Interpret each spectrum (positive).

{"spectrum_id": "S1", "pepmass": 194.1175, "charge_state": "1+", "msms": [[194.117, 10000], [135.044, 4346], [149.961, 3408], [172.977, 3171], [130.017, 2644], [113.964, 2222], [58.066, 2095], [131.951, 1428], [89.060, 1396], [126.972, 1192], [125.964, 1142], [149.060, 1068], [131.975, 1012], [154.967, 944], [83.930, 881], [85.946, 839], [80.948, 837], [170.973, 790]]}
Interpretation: Composition C11H16NO2+; not identified further. This scan alone may not settle the call. Retention 235 s.

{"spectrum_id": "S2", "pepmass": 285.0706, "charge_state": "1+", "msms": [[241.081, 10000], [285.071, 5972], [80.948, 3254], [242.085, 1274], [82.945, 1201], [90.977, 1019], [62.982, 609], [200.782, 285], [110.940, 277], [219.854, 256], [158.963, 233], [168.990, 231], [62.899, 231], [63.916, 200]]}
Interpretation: Reads as inorganic or metal-containing ion. This scan alone may not settle the call. Retention 235 s.

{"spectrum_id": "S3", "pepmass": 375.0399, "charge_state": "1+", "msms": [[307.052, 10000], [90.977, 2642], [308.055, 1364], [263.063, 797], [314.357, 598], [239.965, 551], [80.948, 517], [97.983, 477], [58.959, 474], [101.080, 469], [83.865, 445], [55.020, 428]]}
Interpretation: Formula candidates: C18H10F3N2O2S+ 0.62. If right, neutral C18H9F3N2O2S, [M+H]+. Retention 235 s.

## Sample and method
Organism: Homo sapiens
MS platform: Q Exactive
Study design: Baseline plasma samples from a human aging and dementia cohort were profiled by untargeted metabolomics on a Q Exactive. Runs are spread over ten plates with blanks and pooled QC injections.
This injection: material: blood plasma
Dataset: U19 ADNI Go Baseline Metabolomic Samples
